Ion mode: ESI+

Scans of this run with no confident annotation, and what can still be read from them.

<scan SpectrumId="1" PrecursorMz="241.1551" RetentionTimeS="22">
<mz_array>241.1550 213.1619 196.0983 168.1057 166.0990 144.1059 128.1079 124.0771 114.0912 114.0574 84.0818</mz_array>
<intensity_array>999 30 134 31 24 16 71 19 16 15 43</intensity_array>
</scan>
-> Tentative composition C12H21N2O3+. This spectrum alone may not be enough to confirm it.

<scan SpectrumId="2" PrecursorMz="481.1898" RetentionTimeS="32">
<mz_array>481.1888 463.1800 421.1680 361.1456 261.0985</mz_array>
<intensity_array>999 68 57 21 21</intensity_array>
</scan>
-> Tentative composition C18H34NaO13+. Confidence 0.58.
Annotated peaks: 421.1680 = C16H30NaO11+ loss of C2H4O2; 463.1800 = C18H32NaO12+ loss of H2O; 481.1888 = C18H34NaO13+ precursor

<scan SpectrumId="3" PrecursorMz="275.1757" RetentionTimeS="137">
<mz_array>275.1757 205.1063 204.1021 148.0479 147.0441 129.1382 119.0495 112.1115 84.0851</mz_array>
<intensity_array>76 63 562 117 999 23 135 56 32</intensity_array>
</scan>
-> Likely O=C(C=Cc1ccc(O)cc1)NCCCN1CCCC1 (C16H22N2O2, [M+H]+). Likely class: Cinnamic acids and derivatives. Confidence 0.74.
Ranked candidates for C16H22N2O2 [M+H]+: 0.74 O=C(C=Cc1ccc(O)cc1)NCCCN1CCCC1; 0.26 something else
Annotated peaks: 112.1115 = C7H14N+ (piece *CCCN1CCCC1); 119.0495 = C8H7O+ (piece *C=Cc1ccc(O)cc1); 147.0441 = C9H7O2+ coumaroyl acylium; 204.1021 = C12H14NO2+ (piece *CCCNC(=O)C=Cc1ccc(O)cc1); 275.1757 = C16H23N2O2+ precursor

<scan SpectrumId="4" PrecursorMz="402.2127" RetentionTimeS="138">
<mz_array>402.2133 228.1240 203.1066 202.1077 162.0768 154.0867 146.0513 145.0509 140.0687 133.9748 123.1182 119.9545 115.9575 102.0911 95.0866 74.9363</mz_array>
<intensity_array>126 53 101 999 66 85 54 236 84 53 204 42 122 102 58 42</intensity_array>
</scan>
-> Small ions: 154.0867 C8H12NO2+, 145.0509 C7H5N4+.

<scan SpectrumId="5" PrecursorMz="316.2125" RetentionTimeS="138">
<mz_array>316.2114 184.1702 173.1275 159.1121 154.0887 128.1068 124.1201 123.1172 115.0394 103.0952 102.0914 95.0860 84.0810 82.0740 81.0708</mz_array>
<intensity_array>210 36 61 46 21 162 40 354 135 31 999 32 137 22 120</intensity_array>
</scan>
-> C16H30NO5+; most likely C16H29NO5 as [M+H]+. No structure assigned. Likely class: Fatty Acyls. Confidence 0.90.
Ranked candidates for C16H29NO5 [M+H]+: 0.11 COC(=O)CCC(=O)OCCN1C(C)(C)CC(O)CC1(C)C; 0.03 CC1(C)CC(OC(=O)CCCC(=O)O)CC(C)(C)N1CCO (in silico); 0.03 COC(=O)CCC(=O)OC1CC(C)(C)N(CCO)C(C)(C)C1 (in silico); 0.83 something else
Annotated peaks: 81.0708 = C6H9+; 84.0810 = C5H10N+; 102.0914 = C5H12NO+; 115.0394 = C5H7O3+; 123.1172 = C9H15+; 128.1068 = C7H14NO+; 316.2114 = C16H30NO5+ precursor

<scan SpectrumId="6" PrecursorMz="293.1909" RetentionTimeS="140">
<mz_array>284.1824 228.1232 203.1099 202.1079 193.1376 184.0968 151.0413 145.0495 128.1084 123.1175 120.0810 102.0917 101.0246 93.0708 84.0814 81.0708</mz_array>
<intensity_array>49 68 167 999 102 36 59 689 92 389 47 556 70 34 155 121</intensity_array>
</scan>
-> Small ions: 123.1175 C9H15+, 102.0917 C5H12NO+, 84.0814 C5H10N+. Commonly read as 84.0814 (lysine or pipecolate immonium), though other structures fit.

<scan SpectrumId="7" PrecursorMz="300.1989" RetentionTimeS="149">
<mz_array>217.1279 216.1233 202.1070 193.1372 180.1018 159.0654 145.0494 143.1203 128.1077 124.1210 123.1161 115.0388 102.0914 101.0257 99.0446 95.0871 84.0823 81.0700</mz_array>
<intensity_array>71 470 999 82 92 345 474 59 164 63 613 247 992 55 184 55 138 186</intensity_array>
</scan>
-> Likely magnesium adduct ion: MgC12H31NO4Na+. Confidence 0.56.

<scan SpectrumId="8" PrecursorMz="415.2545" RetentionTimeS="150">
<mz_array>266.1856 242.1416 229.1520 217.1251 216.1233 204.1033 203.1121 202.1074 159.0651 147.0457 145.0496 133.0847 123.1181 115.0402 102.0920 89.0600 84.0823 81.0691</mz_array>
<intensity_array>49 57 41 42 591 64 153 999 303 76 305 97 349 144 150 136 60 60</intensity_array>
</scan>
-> The ion is C18H39O10+. This scan alone may not settle the call. Some main peaks are unassigned, so the spectrum may be mixed.

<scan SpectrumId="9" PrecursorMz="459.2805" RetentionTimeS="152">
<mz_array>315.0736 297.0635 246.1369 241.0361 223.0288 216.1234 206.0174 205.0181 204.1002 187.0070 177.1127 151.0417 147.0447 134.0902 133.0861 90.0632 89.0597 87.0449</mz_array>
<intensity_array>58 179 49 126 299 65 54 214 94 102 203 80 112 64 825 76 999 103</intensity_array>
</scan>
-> Likely decaethylene glycol, OCCOCCOCCOCCOCCOCCOCCOCCOCCOCCO (C20H42O11, [M+H]+). Likely class: Organooxygen compounds. Confidence 0.81.
Ranked candidates for C20H42O11 [M+H]+: 0.81 decaethylene glycol, OCCOCCOCCOCCOCCOCCOCCOCCOCCOCCO; 0.19 something else
Annotated peaks: 87.0449 = C4H7O2+; 89.0597 = C4H9O2+ (piece *CCOCCO); 133.0861 = C6H13O3+ (piece *CCOCCOCCO); 147.0447 = C9H7O2+; 177.1127 = C8H17O4+ (piece *CCOCCOCCOCCO)

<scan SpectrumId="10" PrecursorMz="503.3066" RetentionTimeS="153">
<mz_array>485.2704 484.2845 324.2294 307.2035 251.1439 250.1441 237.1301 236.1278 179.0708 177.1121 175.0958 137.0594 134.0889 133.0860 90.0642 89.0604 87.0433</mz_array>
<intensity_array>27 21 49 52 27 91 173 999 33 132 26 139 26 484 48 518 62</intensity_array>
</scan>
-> The ion is C22H47O12+. Likely class: Organooxygen compounds. This scan alone may not settle the call. Confidence 0.97.
Annotated peaks: 87.0433 = C4H7O2+; 89.0604 = C4H9O2+; 133.0860 = C6H13O3+; 137.0594 = C8H9O2+; 177.1121 = C8H17O4+

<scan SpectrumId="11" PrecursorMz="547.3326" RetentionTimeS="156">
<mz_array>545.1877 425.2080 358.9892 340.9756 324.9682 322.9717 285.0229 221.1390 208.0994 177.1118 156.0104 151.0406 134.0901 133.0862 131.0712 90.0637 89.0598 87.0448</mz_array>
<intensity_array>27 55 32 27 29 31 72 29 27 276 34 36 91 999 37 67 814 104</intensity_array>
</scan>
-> Likely dodecaethylene glycol, OCCOCCOCCOCCOCCOCCOCCOCCOCCOCCOCCOCCO (C24H50O13, [M+H]+). Likely class: Organooxygen compounds. Confidence 0.81.
Ranked candidates for C24H50O13 [M+H]+: 0.81 dodecaethylene glycol, OCCOCCOCCOCCOCCOCCOCCOCCOCCOCCOCCOCCO; 0.19 something else
Annotated peaks: 87.0448 = C4H7O2+; 89.0598 = C4H9O2+ (piece *CCOCCO); 133.0862 = C6H13O3+ (piece *CCOCCOCCO); 177.1118 = C8H17O4+ (piece *CCOCCOCCOCCO)

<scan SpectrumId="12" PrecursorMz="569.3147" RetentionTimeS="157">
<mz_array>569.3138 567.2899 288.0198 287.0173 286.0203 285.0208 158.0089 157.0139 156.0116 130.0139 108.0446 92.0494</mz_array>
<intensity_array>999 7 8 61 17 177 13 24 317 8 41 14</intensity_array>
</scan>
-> The ion is C24H50NaO13+. Another ion of the same compound would help confirm this.

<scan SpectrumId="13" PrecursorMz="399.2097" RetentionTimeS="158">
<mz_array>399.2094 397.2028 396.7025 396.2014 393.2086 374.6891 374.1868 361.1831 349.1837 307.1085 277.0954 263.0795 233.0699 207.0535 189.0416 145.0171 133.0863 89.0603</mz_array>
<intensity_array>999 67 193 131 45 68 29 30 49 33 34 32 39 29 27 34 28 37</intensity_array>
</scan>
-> Small ions: 133.0863 C6H13O3+, 89.0603 C4H9O2+. Commonly read as 89.0603 (polyethylene glycol unit), though other structures fit.

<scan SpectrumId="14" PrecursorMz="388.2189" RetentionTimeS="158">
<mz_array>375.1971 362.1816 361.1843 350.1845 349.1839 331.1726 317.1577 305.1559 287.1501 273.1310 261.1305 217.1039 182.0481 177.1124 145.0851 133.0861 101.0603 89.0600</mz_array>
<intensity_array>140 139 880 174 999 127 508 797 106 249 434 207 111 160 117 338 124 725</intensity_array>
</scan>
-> Small ions: 133.0861 C6H13O3+, 101.0603 C5H9O2+, 89.0600 C4H9O2+. Commonly read as 133.0861 (polyethylene glycol unit), 89.0600 (polyethylene glycol unit), though other structures fit.

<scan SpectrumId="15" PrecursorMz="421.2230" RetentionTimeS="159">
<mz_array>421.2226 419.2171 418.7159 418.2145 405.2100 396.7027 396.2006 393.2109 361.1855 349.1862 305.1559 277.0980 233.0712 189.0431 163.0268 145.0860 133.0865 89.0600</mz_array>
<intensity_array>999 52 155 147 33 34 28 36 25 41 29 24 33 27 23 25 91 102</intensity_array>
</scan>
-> Small ions: 145.0860 C7H13O3+, 133.0865 C6H13O3+, 89.0600 C4H9O2+. Commonly read as 133.0865 (polyethylene glycol unit), 89.0600 (polyethylene glycol unit), though other structures fit.

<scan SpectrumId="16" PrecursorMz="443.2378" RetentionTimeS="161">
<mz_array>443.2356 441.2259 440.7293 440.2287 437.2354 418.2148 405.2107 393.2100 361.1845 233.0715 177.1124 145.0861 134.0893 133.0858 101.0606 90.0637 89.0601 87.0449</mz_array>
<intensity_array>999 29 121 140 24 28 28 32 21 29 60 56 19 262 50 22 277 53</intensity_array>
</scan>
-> Small ions: 145.0861 C7H13O3+, 89.0601 C4H9O2+. Commonly read as 89.0601 (polyethylene glycol unit), though other structures fit.

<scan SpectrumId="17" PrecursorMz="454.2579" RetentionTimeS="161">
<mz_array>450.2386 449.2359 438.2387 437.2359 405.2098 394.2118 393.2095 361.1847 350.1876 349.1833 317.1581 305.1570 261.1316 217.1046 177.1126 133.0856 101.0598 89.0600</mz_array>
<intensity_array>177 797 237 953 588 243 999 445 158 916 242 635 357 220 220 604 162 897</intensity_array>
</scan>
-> Small ions: 101.0598 C5H9O2+, 89.0600 C4H9O2+. Commonly read as 89.0600 (polyethylene glycol unit), though other structures fit.

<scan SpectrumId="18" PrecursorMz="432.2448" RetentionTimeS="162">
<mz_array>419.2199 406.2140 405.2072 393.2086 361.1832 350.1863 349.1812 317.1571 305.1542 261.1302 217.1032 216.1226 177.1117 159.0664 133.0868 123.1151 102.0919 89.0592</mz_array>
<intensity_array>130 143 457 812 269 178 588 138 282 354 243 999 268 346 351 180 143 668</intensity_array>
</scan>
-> Small ions: 133.0868 C6H13O3+, 102.0919 C5H12NO+, 89.0592 C4H9O2+. Commonly read as 133.0868 (polyethylene glycol unit), 89.0592 (polyethylene glycol unit), though other structures fit.

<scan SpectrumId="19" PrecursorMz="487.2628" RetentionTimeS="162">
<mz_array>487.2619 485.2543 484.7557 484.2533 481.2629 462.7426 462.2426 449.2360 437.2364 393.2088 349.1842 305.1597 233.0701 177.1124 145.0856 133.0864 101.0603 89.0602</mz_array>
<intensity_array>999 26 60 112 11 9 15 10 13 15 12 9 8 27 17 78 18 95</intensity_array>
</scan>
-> Small ions: 133.0864 C6H13O3+, 101.0603 C5H9O2+, 89.0602 C4H9O2+. Commonly read as 133.0864 (polyethylene glycol unit), 89.0602 (polyethylene glycol unit), though other structures fit.

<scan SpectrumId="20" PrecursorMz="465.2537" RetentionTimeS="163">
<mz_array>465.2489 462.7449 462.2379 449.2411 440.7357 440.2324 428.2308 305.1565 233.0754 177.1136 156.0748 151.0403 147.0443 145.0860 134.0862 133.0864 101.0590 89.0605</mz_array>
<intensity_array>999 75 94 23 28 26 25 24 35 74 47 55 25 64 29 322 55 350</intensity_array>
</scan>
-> Small ions: 145.0860 C7H13O3+, 133.0864 C6H13O3+, 89.0605 C4H9O2+. Commonly read as 133.0864 (polyethylene glycol unit), 89.0605 (polyethylene glycol unit), though other structures fit.

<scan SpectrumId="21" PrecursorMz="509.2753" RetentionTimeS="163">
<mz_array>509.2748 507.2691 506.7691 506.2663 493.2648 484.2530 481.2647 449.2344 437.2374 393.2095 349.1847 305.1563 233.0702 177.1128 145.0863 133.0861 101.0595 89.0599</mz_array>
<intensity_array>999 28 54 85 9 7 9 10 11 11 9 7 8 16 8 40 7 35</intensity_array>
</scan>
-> Small ions: 145.0863 C7H13O3+, 133.0861 C6H13O3+, 89.0599 C4H9O2+. Commonly read as 133.0861 (polyethylene glycol unit), 89.0599 (polyethylene glycol unit), though other structures fit.

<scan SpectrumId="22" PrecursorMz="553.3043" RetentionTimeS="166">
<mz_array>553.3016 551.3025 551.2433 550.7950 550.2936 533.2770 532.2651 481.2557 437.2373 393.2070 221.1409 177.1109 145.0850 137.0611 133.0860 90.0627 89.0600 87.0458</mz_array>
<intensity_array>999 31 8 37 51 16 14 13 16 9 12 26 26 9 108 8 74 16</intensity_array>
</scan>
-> Small ions: 133.0860 C6H13O3+, 89.0600 C4H9O2+. Commonly read as 133.0860 (polyethylene glycol unit), 89.0600 (polyethylene glycol unit), though other structures fit.

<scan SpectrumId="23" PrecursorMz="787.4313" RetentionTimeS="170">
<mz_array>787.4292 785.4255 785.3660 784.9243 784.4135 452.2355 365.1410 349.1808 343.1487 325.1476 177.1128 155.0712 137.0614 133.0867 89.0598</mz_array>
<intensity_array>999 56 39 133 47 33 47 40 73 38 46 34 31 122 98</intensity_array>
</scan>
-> Small ions: 155.0712 C8H11O3+, 133.0867 C6H13O3+, 89.0598 C4H9O2+. Commonly read as 133.0867 (polyethylene glycol unit), 89.0598 (polyethylene glycol unit), though other structures fit.

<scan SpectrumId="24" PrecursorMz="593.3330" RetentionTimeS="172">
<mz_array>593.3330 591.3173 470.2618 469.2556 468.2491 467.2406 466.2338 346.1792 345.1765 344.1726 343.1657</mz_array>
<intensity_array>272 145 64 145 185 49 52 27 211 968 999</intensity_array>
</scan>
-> C33H45N4O6+; most likely C33H44N4O6 as [M+H]+. No structure assigned. Likely class: Tetrapyrroles and derivatives. Confidence 0.73.
Ranked candidates for C33H44N4O6 [M+H]+: 0.16 CCC1=C(C)C(Cc2[nH]c(C=C3N=C(CC4NC(=O)C(C)C4CC)C(C)=C3CCC(=O)O)c(CCC(=O)O)c2C)NC1=O (in silico); 0.84 something else
Annotated peaks: 343.1657 = C19H23N2O4+; 344.1726 = C19H24N2O4+•; 466.2338 = C26H32N3O5+; 468.2491 = C26H34N3O5+; 593.3330 = C33H45N4O6+ precursor

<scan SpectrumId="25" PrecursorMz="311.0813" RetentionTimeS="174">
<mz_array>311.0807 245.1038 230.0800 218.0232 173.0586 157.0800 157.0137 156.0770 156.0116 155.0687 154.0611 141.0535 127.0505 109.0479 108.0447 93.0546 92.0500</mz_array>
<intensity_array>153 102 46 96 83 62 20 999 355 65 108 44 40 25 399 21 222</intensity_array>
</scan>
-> Likely Sulfadimethoxine, COc1cc(NS(=O)(=O)c2ccc(N)cc2)nc(OC)n1 (C12H14N4O4S, [M+H]+). Likely class: Benzene and substituted derivatives. Confidence 0.79.
Ranked candidates for C12H14N4O4S [M+H]+: 0.79 Sulfadimethoxine, COc1cc(NS(=O)(=O)c2ccc(N)cc2)nc(OC)n1; 0.09 sulphamoprine, COc1cc(OC)nc(NS(=O)(=O)c2ccc(N)cc2)n1; 0.05 Sulfadoxine, COc1ncnc(NS(=O)(=O)c2ccc(N)cc2)c1OC; 0.07 something else
Annotated peaks: 92.0500 = C6H6N+ (piece *c1ccc(N)cc1); 108.0447 = C6H6NO+; 154.0611 = C6H8N3O2+ (piece *Nc1cc(OC)nc(OC)n1); 156.0116 = C6H6NO2S+ (piece *S(=O)(=O)c1ccc(N)cc1); 156.0770 = C6H10N3O2+ (piece *Nc1cc(OC)nc(OC)n1); 218.0232 = C6H8N3O4S+ (piece *S(=O)(=O)Nc1cc(OC)nc(OC)n1); 245.1038 = C12H13N4O2+ loss of H2O2S; 311.0807 = C12H15N4O4S+ precursor
